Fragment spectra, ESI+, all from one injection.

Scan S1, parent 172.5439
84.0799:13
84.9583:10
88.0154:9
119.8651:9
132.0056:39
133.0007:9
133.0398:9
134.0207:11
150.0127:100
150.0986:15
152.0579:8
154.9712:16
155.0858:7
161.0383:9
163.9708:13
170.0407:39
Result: No confident match or formula. tR 3.4 min.

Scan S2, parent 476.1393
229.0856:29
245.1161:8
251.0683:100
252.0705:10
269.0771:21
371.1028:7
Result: No confident match or formula. tR 3.4 min.

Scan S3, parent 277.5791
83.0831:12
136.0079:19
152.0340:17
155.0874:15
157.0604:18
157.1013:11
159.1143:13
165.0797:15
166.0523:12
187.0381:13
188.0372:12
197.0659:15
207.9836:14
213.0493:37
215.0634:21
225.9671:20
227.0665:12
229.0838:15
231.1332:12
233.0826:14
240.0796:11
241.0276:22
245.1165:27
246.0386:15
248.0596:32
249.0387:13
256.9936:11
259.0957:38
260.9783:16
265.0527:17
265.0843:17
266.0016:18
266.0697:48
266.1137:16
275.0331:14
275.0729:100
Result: No confident match or formula. tR 3.5 min.

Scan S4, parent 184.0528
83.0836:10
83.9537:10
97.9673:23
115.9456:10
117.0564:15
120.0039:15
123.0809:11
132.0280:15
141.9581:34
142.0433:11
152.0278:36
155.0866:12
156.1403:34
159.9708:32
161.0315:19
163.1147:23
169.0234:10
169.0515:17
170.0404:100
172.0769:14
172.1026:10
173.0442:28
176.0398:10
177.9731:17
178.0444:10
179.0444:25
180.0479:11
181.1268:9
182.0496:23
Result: By mass alone: 123.0809 C8H11O+. tR 3.5 min.

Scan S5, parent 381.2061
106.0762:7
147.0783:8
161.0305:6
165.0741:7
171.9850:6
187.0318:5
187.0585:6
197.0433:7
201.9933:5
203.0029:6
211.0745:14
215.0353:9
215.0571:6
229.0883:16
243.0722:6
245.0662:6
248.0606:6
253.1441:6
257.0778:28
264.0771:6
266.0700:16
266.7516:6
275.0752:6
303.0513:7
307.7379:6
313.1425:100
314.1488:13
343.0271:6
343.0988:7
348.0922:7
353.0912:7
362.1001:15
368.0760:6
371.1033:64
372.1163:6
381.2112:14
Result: Best ion formula, uncertain: C24H29O4+. tR 3.5 min.

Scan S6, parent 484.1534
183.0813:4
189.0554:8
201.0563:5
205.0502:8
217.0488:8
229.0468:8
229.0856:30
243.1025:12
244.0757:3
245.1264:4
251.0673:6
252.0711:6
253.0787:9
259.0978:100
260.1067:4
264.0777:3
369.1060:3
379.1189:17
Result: Formula candidates: C24H26N3O6S+ (score 0.15, explains 100%). tR 3.5 min.

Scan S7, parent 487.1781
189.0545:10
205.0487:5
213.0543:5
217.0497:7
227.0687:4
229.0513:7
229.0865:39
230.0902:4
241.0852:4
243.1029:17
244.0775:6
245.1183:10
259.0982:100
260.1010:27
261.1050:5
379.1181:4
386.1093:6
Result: Best ion formula, uncertain: C22H31O12+. This scan alone may not settle the call. tR 3.5 min.

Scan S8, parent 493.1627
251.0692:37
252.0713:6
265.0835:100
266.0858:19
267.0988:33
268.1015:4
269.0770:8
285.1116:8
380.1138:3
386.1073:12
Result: C29H26NaO6+; most likely C29H26O6 as [M+Na]+. No structure assigned. Estimated probability 0.79. tR 3.5 min.
Peaks:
285.1116: C17H17O4+
269.0770: C14H14NaO4+
267.0988: C15H16NaO3+
265.0835: C15H14NaO3+
251.0692: C16H11O3+

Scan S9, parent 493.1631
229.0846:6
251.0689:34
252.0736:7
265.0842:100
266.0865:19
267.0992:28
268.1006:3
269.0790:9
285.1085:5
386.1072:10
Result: C29H26NaO6+; most likely C29H26O6 as [M+Na]+. No structure assigned. Class: Coumarins and derivatives. Estimated probability 0.80. tR 3.6 min.
Peaks:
285.1085: C15H18NaO4+
269.0790: C14H14NaO4+
267.0992: C15H16NaO3+
229.0846: C14H13O3+

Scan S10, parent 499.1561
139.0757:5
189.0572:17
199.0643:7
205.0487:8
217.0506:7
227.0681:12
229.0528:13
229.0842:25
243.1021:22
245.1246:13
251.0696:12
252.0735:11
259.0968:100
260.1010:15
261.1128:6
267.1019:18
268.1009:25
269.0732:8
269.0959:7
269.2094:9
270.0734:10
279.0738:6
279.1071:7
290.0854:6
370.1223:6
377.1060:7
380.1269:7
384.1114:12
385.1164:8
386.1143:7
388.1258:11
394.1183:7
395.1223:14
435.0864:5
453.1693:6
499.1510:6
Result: Formula candidates: C22H31N2O7S2+ (score 0.09, explains 100%). tR 3.6 min.

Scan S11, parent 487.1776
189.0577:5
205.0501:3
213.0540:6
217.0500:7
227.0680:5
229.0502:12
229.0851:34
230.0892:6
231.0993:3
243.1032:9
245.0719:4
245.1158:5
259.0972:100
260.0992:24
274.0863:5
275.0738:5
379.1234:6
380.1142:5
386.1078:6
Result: Best ion formula, uncertain: C29H27O7+. The call may need more than this one scan. Estimated probability 0.57. tR 3.6 min.
Peaks:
259.0972: C15H15O4+
245.1158: C15H17O3+
229.0851: C14H13O3+
229.0502: C13H9O4+
217.0500: C12H9O4+
213.0540: C13H9O3+

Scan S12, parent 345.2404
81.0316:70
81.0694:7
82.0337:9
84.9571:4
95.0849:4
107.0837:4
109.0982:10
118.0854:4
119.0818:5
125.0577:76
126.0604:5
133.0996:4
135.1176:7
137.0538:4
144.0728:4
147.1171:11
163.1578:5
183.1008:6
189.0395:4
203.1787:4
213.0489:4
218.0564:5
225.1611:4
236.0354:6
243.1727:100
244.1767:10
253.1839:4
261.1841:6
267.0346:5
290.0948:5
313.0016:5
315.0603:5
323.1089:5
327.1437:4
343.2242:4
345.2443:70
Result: Formula candidates: C20H34NaO3+ (score 0.36, explains 59%). By mass alone: 147.1171 C11H15+, 81.0694 C6H9+. tR 3.6 min.

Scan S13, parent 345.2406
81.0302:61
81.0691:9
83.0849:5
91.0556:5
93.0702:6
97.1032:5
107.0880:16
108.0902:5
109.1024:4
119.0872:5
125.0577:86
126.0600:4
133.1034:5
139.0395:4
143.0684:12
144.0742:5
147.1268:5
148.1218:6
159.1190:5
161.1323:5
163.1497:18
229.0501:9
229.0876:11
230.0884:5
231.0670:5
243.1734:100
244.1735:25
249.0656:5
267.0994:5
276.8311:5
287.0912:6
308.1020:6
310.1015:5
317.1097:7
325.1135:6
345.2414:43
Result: C20H34NaO3+; most likely C20H34O3 as [M+Na]+. No structure assigned. Estimated probability 0.81. tR 3.6 min.
Peaks:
345.2414: C20H34NaO3+ (precursor)
243.1734: C17H23O+ loss of C3H11NaO2
161.1323: C12H17+ loss of C8H17NaO3
143.0684: C5H12NaO3+
139.0395: C7H7O3+
125.0577: C5H10NaO2+
93.0702: C7H9+
83.0849: C6H11+
81.0691: C6H9+
81.0302: C3H6NaO+
Chance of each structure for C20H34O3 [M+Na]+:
0.11 CC(C)CC(=O)OC1CC2(C)OC(C)(C)C1CC1C(C)CCC12
0.05 CC1=CCC2(C)CCC(O)(C(C)C)C2C(OC(=O)CC(C)C)C1
0.04 CCC(C)C(=O)OC(C)(C)C12CC3CC(C1)C(C(C)(C)O)(C3)C2
0.80 other

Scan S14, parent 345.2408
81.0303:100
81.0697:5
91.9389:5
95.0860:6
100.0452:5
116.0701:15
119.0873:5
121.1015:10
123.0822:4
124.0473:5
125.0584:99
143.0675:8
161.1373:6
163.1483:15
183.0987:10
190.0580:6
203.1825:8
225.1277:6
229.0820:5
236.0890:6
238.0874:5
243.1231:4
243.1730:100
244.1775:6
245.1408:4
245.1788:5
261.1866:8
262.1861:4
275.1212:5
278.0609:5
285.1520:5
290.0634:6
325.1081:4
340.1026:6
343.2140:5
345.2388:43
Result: Best ion formula, uncertain: C20H34NaO3+. This scan alone may not settle the call. Estimated probability 0.77. tR 3.7 min.
Peaks:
345.2388: C20H34NaO3+ (precursor)
183.0987: C8H16NaO3+ loss of C12H18
163.1483: C12H19+ loss of C8H15NaO3
143.0675: C5H12NaO3+
121.1015: C9H13+
95.0860: C7H11+
81.0697: C6H9+
81.0303: C3H6NaO+

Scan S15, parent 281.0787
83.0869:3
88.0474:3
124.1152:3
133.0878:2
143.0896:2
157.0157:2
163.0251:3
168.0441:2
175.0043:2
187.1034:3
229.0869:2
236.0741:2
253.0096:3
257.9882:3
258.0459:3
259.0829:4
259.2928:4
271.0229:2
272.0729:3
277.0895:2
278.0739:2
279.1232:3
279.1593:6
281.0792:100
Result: Best ion formula, uncertain: C15H14NaO4+. This scan alone may not settle the call. tR 3.7 min.

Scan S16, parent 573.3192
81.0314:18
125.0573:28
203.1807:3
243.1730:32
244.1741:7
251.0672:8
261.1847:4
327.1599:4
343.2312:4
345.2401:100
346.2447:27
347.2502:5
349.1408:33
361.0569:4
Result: Best ion formula, uncertain: C34H46NaO6+. Estimated probability 0.57. tR 3.7 min.
Peaks:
349.1408: C20H22NaO4+
345.2401: C20H34NaO3+
327.1599: C20H23O4+
261.1847: C17H25O2+
251.0672: C14H12NaO3+
125.0573: C5H10NaO2+
81.0314: C3H6NaO+

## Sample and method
Mass spectrometer: maXis 4G
Sample: method: maXis 4G LC-MS; run type: blank
Project: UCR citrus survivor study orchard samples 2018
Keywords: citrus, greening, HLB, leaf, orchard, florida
